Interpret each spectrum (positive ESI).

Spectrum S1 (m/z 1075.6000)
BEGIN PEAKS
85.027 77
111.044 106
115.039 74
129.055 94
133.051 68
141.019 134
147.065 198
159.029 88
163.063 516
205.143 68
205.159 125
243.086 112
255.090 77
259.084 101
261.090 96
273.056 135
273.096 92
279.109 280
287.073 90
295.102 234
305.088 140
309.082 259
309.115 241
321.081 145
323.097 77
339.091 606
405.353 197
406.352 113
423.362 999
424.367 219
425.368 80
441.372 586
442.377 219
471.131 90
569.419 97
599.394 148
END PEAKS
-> Best ion formula, uncertain: C54H91O21+. Elutes at 296 s.
Assigned peaks: 599.394 C36H55O7+ | 441.372 C30H49O2+ | 423.362 C30H47O+ | 405.353 C30H45+ | 339.091 C12H19O11+ | 323.097 C12H19O10+ | 321.081 C12H17O10+ | 309.082 C11H17O10+ | 305.088 C12H17O9+ | 295.102 C11H19O9+ | 287.073 C19H11O3+ | 279.109 C11H19O8+ | 273.096 C12H17O7+ | 261.090 C18H13O2+ | 259.084 C11H15O7+ | 243.086 C11H15O6+ | 205.159 C14H21O+ | 205.143 C10H21O4+ | 159.029 C6H7O5+ | 147.065 C6H11O4+ | 141.019 C6H5O4+ | 133.051 C5H9O4+ | 129.055 C6H9O3+ | 115.039 C5H7O3+ | 111.044 C6H7O2+ | 85.027 C4H5O2+

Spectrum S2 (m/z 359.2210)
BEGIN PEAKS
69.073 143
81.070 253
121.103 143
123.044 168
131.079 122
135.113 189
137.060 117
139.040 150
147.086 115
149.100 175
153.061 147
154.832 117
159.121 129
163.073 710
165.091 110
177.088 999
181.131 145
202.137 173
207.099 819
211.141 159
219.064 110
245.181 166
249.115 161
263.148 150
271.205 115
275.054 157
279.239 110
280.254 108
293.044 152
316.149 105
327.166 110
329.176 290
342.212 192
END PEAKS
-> Best ion formula, uncertain: C22H31O4+. Elutes at 298 s.

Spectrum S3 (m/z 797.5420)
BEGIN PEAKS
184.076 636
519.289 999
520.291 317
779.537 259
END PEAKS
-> Best ion formula, uncertain: C43H78N2O9P+. Elutes at 449 s.

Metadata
Species: Camellia sinensis
Study design: Interlaboratory comparison of untargeted mass spectrometry data on green tea samples. Tea samples were each analysed in triplicate to assess sources of variability between labs and instruments.
Material: green tea
Project: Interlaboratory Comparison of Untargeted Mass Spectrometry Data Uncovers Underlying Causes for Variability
Tags: natural products, green tea, comparison
Accession: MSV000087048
